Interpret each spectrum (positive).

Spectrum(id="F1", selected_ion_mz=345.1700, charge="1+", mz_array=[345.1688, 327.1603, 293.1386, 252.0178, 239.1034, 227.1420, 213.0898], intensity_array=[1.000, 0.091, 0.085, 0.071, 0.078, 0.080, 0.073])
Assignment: Best ion formula, uncertain: C20H25O5+. (p = 0.89). RT 347 s.
Candidates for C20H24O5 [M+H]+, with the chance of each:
CCCc1cc(=O)oc2c(C(O)CC)c(O)c3c(c12)OC(C)(C)C=C3 (0.27)
CCCc1cc(=O)oc2c(CCCO)c(O)c3c(c12)OC(C)(C)C=C3 (0.14)
none of these (0.59)
Annotated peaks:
m/z 213.0898 C14H13O2+ (C6H12O3 lost)
m/z 227.1420 C16H19O+ (C4H6O4 lost)
m/z 293.1386 C16H21O5+ (C4H4 lost)
m/z 327.1603 C20H23O4+ (H2O lost)
m/z 345.1688 C20H25O5+ (precursor)

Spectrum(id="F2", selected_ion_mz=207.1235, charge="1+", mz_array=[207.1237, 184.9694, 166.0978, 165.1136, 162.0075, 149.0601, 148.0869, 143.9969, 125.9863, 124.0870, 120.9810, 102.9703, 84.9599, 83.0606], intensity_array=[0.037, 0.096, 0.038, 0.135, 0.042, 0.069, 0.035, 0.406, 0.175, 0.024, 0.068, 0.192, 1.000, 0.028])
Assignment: Best ion formula, uncertain: C10H15N4O+. This spectrum alone may not be enough to confirm it. Much of the strong signal is not assigned to this ion. RT 335 s.

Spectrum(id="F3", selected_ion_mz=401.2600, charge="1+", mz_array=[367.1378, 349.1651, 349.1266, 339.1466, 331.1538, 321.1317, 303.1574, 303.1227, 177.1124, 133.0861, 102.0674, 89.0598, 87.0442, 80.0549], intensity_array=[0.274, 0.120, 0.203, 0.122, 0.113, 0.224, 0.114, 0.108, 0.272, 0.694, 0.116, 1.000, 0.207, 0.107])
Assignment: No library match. No confident formula. RT 301 s.

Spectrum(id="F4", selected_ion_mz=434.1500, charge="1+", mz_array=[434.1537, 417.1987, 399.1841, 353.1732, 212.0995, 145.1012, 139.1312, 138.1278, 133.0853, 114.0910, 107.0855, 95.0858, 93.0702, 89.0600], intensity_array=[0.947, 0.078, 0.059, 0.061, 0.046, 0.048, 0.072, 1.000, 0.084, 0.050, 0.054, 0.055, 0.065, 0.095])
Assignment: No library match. No confident formula. RT 349 s.

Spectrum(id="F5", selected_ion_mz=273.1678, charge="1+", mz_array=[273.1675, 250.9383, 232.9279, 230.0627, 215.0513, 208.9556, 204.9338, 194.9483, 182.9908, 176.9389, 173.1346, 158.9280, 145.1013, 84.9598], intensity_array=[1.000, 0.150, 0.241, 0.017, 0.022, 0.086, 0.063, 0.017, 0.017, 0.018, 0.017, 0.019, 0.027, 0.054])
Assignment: Reads as inorganic or metal-containing ion. (p = 0.80). RT 281 s.

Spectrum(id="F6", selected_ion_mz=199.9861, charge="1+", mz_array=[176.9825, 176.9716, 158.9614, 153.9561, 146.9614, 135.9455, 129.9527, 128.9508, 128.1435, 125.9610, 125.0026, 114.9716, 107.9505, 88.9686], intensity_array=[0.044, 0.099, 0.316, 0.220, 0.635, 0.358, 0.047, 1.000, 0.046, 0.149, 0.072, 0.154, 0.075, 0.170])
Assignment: Reads as inorganic or metal-containing ion. (p = 0.80). RT 312 s.

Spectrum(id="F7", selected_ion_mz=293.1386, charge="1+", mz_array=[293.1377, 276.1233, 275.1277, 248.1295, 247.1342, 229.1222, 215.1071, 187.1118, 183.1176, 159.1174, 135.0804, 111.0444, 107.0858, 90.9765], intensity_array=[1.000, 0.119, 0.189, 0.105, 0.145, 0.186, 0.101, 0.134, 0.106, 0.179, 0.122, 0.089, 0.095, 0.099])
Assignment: Likely formula C16H20O5 ([M+H]+, ion C16H21O5+). (p = 0.79). RT 304 s.
Candidates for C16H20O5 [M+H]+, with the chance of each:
CC1C2(C)C(=O)OCC2(C)C23CC4OC4(C)C12CC(=O)O3 (0.29)
none of these (0.71)
Annotated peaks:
m/z 107.0858 C8H11+ (C8H10O5 lost)
m/z 111.0444 C6H7O2+ (C10H14O3 lost)
m/z 135.0804 C9H11O+ (C7H10O4 lost)
m/z 159.1174 C12H15+ (C4H6O5 lost)
m/z 183.1176 C14H15+ (C2H6O5 lost)
m/z 187.1118 C13H15O+ (C3H6O4 lost)
m/z 215.1071 C14H15O2+ (C2H6O3 lost)
m/z 229.1222 C15H17O2+ (CH2O2 + H2O lost)
m/z 247.1342 C15H19O3+ (CH2O2 lost)
m/z 275.1277 C16H19O4+ (H2O lost)
m/z 293.1377 C16H21O5+ (precursor)

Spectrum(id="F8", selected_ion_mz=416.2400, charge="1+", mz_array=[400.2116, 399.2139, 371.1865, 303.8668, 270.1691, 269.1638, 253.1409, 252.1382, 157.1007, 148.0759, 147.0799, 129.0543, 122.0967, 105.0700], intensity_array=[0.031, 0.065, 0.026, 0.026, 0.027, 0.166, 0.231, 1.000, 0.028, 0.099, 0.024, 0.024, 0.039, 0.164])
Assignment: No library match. Ranked ion formulas (unconfirmed): C19H34N3O7+ (86% of fragment height). If right, neutral C19H33N3O7, [M+H]+. Assuming C19H34N3O7+: main product ions: 399.2139 C19H31N2O7+, 269.1638 C17H21N2O+, 252.1382 C17H18NO+, 148.0759 C9H10NO+, 105.0700 C8H9+. RT 402 s.

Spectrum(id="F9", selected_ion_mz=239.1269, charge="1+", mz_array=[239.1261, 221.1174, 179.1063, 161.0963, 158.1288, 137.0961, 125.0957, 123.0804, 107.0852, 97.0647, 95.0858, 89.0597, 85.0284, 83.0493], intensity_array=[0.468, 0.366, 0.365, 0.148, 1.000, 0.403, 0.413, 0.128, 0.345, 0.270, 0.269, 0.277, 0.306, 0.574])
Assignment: Best ion formula, uncertain: C13H19O4+. (p = 0.83). RT 380 s.
Annotated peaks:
m/z 83.0493 C5H7O+ (C8H12O3 lost)
m/z 85.0284 C4H5O2+ (C9H14O2 lost)
m/z 89.0597 C4H9O2+ (C9H10O2 lost)
m/z 95.0858 C7H11+ (C6H8O4 lost)
m/z 97.0647 C6H9O+ (C7H10O3 lost)
m/z 107.0852 C8H11+ (C5H8O4 lost)
m/z 123.0804 C8H11O+ (C5H8O3 lost)
m/z 125.0957 C8H13O+ (C5H6O3 lost)
m/z 137.0961 C9H13O+ (C4H6O3 lost)
m/z 161.0963 C11H13O+ (C2H6O3 lost)
m/z 179.1063 C11H15O2+ (C2H4O2 lost)
m/z 221.1174 C13H17O3+ (H2O lost)
m/z 239.1261 C13H19O4+ (precursor)

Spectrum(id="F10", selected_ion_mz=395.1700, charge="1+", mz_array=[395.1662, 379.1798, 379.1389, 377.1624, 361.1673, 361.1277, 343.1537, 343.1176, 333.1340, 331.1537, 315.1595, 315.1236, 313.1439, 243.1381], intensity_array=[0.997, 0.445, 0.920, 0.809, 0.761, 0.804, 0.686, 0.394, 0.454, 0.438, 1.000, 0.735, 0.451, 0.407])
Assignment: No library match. Ranked ion formulas (unconfirmed): C20H27O8+ (95% of fragment height); C21H23N4O4+ (100% of fragment height). If right, neutral C20H26O8, [M+H]+. Assuming C20H27O8+: main product ions: 379.1389 C19H23O8+, 377.1624 C20H25O7+, 361.1277 C19H21O7+, 343.1176 C19H19O6+, 333.1340 C18H21O6+, 331.1537 C19H23O5+, 315.1595 C19H23O4+, 315.1236 C18H19O5+, 313.1439 C19H21O4+, 243.1381 C16H19O2+. Neutral losses: CH2O2 + H2O to 331.1537. RT 314 s.

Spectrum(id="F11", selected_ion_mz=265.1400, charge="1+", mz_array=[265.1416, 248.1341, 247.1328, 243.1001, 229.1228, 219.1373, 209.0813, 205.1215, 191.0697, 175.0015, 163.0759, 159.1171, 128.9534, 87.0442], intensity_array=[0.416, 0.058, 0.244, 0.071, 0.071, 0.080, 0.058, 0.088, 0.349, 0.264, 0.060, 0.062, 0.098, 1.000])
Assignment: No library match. No confident formula. RT 380 s.

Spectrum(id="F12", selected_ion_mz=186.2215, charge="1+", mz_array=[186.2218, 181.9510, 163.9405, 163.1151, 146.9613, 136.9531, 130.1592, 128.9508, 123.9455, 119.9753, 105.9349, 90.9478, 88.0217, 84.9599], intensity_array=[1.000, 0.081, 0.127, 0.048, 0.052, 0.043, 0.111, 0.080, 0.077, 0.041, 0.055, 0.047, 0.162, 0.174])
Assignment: Ion formula C12H28N+; adduct and structure open. This scan alone may not settle the call. RT 338 s.

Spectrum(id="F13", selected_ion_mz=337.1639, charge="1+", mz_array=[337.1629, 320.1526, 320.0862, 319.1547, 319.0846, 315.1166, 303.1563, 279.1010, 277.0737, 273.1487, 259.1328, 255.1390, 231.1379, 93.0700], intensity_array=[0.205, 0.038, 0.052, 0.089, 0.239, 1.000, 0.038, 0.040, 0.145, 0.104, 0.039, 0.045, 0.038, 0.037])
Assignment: Best ion formula, uncertain: C18H25O6+. This ion alone may not settle the call. Much of the strong signal is not assigned to this ion. RT 338 s.

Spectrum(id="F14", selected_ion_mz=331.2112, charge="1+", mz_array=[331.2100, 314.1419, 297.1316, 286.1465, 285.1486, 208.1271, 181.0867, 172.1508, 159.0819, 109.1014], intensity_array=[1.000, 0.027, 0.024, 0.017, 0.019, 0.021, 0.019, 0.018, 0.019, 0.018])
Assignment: Best ion formula, uncertain: C15H32NaO6+. This ion alone may not settle the call. RT 331 s.

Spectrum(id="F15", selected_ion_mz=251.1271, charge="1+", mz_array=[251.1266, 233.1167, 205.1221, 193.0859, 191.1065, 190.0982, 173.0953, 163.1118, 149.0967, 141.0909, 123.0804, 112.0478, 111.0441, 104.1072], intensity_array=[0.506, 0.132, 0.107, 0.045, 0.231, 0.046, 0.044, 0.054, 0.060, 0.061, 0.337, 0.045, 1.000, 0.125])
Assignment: Best ion formula, uncertain: C14H19O4+. This spectrum alone may not be enough to confirm it. (p = 0.66). RT 336 s.
Annotated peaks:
m/z 111.0441 C6H7O2+ (C8H12O2 lost)
m/z 123.0804 C8H11O+ (C6H8O3 lost)
m/z 141.0909 C8H13O2+ (C6H6O2 lost)
m/z 149.0967 C10H13O+ (C4H6O3 lost)
m/z 163.1118 C11H15O+ (C3H4O3 lost)
m/z 173.0953 C12H13O+ (C2H6O3 lost)
m/z 191.1065 C12H15O2+ (C2H4O2 lost)
m/z 193.0859 C11H13O3+ (C3H6O lost)
m/z 205.1221 C13H17O2+ (CH2O2 lost)
m/z 233.1167 C14H17O3+ (H2O lost)
m/z 251.1266 C14H19O4+ (precursor)

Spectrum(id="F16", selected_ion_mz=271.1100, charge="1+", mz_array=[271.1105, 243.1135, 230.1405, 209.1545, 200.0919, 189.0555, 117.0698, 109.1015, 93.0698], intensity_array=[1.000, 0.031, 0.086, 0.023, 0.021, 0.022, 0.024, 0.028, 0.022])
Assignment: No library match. No confident formula. RT 395 s.

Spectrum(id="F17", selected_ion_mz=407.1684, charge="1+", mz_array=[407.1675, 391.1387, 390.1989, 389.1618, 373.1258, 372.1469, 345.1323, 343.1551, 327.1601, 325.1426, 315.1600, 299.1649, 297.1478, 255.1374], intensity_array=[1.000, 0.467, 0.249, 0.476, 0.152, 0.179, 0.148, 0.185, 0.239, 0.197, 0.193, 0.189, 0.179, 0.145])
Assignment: Likely formula C21H26O8 ([M+H]+, ion C21H27O8+). This scan alone may not settle the call. (p = 0.85). RT 319 s.
Candidates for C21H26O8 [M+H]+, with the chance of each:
C=C1C(O)C2(O)OCC34C(CC5C(C)=CC(=O)C(O)C5(C)C23)OC(=O)C(OC)C14 (0.07)
CC1=CC(=O)C(O)C2(C)C1CC1OC(=O)CC3(O)C4(C)OCC13C2C(=CO)C4O (0.04)
C=C(C)C1CC23OC4(OC4C2(C(=O)OC)O3)C(C(=C)C)C2CC(CC1O)C(=O)O2 (in silico) (0.03)
none of these (0.86)
Annotated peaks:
m/z 255.1374 C17H19O2+ (C4H8O6 lost)
m/z 297.1478 C19H21O3+ (C2H6O5 lost)
m/z 299.1649 C19H23O3+ (C2H4O5 lost)
m/z 315.1600 C19H23O4+ (C2H4O4 lost)
m/z 325.1426 C20H21O4+ (CH6O4 lost)
m/z 327.1601 C20H23O4+ (CH4O4 lost)
m/z 343.1551 C20H23O5+ (CH2O2 + H2O lost)
m/z 345.1323 C19H21O6+ (C2H6O2 lost)
m/z 373.1258 C20H21O7+ (CH6O lost)
m/z 389.1618 C21H25O7+ (H2O lost)
m/z 391.1387 C20H23O8+ (CH4 lost)
m/z 407.1675 C21H27O8+ (precursor)

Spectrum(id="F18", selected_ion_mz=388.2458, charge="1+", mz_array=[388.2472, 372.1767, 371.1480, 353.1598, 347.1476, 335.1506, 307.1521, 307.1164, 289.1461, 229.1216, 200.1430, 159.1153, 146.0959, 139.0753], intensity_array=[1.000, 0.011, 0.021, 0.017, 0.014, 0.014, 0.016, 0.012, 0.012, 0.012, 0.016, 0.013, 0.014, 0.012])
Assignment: Best ion formula, uncertain: C23H34NO4+. This scan alone may not settle the call. RT 313 s.

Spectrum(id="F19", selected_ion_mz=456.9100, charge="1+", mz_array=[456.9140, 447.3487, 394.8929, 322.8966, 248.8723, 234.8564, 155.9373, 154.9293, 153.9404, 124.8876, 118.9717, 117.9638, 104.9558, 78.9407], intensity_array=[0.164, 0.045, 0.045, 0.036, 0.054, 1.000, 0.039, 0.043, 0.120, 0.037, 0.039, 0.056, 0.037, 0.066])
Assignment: Reads as inorganic or metal-containing ion. (p = 0.80). RT 397 s.

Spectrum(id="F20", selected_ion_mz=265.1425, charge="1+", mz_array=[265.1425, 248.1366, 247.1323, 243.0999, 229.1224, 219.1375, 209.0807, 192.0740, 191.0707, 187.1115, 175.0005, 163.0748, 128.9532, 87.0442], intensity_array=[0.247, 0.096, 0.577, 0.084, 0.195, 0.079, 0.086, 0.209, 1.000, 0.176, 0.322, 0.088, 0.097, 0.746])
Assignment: Ion formula C15H21O4+; adduct and structure open. This scan alone may not settle the call. (p = 0.95). RT 406 s.
Annotated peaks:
m/z 87.0442 C4H7O2+ (C11H14O2 lost)
m/z 163.0748 C10H11O2+ (C5H10O2 lost)
m/z 187.1115 C13H15O+ (C2H6O3 lost)
m/z 191.0707 C11H11O3+ (C4H10O lost)
m/z 209.0807 C11H13O4+ (C4H8 lost)
m/z 219.1375 C14H19O2+ (CH2O2 lost)
m/z 229.1224 C15H17O2+ (2 H2O lost)
m/z 247.1323 C15H19O3+ (H2O lost)
m/z 265.1425 C15H21O4+ (precursor)

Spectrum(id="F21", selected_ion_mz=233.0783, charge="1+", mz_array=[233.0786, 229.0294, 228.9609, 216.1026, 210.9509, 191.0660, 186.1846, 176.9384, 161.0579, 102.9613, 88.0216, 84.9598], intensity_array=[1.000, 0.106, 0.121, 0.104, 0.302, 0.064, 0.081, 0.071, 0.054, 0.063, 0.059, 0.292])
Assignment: Reads as inorganic or metal-containing ion. (p = 0.80). RT 346 s.

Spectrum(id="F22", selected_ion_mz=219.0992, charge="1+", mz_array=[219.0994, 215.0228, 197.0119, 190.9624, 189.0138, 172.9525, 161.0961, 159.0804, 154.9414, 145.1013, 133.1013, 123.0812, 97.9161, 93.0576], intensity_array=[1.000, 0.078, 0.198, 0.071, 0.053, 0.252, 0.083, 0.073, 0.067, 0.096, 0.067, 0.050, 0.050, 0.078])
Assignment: Ion formula C11H16NaO3+; adduct and structure open. This ion alone may not settle the call. RT 299 s.

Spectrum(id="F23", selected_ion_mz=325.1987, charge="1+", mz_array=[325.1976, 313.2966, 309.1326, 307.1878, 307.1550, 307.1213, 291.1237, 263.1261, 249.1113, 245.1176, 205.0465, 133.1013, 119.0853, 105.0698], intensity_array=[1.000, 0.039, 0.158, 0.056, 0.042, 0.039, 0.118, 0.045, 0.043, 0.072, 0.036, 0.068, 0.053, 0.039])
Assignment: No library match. No confident formula. Neutral losses: H2O to 307.1878. RT 342 s.

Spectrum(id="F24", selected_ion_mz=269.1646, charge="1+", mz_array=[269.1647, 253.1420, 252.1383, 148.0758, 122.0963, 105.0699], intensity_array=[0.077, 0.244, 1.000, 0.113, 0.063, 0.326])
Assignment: [M+H]+ of C17H20N2O, probably 2-(2-aminoethyl)-N-(2-phenylethyl)benzamide, NCCc1ccccc1C(=O)NCCc1ccccc1. Class: Benzene and substituted derivatives. (p = 0.73). RT 311 s.
Candidates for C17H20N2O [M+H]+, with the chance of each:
2-(2-aminoethyl)-N-(2-phenylethyl)benzamide, NCCc1ccccc1C(=O)NCCc1ccccc1 (0.73)
none of these (0.27)
Annotated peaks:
m/z 105.0699 C8H9+ (*CCc1ccccc1)
m/z 122.0963 C8H12N+ (C9H9NO lost)
m/z 148.0758 C9H10NO+ (C8H11N lost)
m/z 252.1383 C17H18NO+ (NH3 lost)
m/z 269.1647 C17H21N2O+ (precursor)

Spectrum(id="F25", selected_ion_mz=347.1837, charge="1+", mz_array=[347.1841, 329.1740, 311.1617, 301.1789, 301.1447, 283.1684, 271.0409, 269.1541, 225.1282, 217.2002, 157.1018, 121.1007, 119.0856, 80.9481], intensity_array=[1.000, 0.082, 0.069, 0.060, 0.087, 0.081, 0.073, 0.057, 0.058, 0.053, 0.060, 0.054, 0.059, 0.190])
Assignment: Ion formula C20H27O5+; adduct and structure open. (p = 0.94). RT 391 s.
Annotated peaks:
m/z 119.0856 C9H11+
m/z 121.1007 C9H13+
m/z 157.1018 C12H13+ (C8H14O5 lost)
m/z 225.1282 C16H17O+ (C4H10O4 lost)
m/z 269.1541 C18H21O2+ (C2H6O3 lost)
m/z 283.1684 C19H23O2+ (CH2O2 + H2O lost)
m/z 301.1447 C18H21O4+ (C2H6O lost)
m/z 301.1789 C19H25O3+ (CH2O2 lost)
m/z 311.1617 C20H23O3+ (2 H2O lost)
m/z 329.1740 C20H25O4+ (H2O lost)
m/z 347.1841 C20H27O5+ (precursor)

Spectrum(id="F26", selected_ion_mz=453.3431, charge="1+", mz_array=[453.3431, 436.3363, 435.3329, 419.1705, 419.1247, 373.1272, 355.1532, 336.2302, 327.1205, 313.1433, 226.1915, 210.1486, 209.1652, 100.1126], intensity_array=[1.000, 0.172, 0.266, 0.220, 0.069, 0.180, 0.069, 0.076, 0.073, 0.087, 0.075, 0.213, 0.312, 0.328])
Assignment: Ion formula C24H45N4O4+; adduct and structure open. This scan alone may not settle the call. (p = 0.96). RT 282 s.
Annotated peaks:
m/z 100.1126 C6H14N+
m/z 209.1652 C12H21N2O+
m/z 210.1486 C12H20NO2+
m/z 226.1915 C12H24N3O+
m/z 336.2302 C18H30N3O3+ (C6H15NO lost)
m/z 435.3329 C24H43N4O3+ (H2O lost)
m/z 453.3431 C24H45N4O4+ (precursor)

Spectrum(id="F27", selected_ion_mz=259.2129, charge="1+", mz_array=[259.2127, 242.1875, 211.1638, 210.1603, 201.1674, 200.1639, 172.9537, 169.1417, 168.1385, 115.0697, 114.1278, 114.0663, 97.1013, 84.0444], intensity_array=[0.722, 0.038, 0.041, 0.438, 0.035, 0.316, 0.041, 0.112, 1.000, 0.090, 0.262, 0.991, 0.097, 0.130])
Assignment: Likely formula C12H26N4O2 ([M+H]+, ion C12H27N4O2+). (p = 0.85). RT 306 s.
Annotated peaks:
m/z 84.0444 C4H6NO+ (C8H21N3O lost)
m/z 97.1013 C7H13+ (C5H14N4O2 lost)
m/z 114.0663 C4H8N3O+ (C8H19NO lost)
m/z 114.1278 C7H16N+ (C5H11N3O2 lost)
m/z 168.1385 C10H18NO+ (C2H9N3O lost)
m/z 200.1639 C11H22NO2+ (CH5N3 lost)
m/z 210.1603 C11H20N3O+ (CH7NO lost)
m/z 259.2127 C12H27N4O2+ (precursor)

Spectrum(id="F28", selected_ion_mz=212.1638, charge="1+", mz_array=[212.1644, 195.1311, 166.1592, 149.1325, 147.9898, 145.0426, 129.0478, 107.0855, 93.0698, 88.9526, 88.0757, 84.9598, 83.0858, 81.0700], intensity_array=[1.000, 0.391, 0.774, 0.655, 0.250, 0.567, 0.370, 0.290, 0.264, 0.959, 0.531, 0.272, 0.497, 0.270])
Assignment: Best ion formula, uncertain: C12H22NO2+. (p = 0.74). RT 399 s.
Annotated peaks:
m/z 81.0700 C6H9+ (C6H13NO2 lost)
m/z 83.0858 C6H11+ (C6H11NO2 lost)
m/z 88.0757 C4H10NO+ (C8H12O lost)
m/z 93.0698 C7H9+ (C5H13NO2 lost)
m/z 107.0855 C8H11+ (C4H11NO2 lost)
m/z 149.1325 C11H17+ (CH5NO2 lost)
m/z 166.1592 C11H20N+ (CH2O2 lost)
m/z 212.1644 C12H22NO2+ (precursor)

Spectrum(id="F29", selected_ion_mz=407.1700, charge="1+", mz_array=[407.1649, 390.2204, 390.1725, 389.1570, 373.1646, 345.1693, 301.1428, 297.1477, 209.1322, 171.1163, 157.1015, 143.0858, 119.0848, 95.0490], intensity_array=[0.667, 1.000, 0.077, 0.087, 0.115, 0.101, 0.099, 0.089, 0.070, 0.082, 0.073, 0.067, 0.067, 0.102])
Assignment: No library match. No confident formula. RT 365 s.

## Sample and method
Source given for the study: environmental samples
Acquired on: Q Exactive
Study design: Non-targeted LC-MS/MS of solid-phase (PPL) extracted dissolved organic matter from marine water sampled in a bay. The runs are samples of different extraction volumes plus many blanks; no treatment comparison is designed.
Preparation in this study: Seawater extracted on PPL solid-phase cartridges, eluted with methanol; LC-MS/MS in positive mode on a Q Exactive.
Run details: material: seawater dissolved organic matter; extract: PPL solid-phase extraction; method: positive mode
Project: Marine DOM Hawaii K-Bay Survey
Keywords: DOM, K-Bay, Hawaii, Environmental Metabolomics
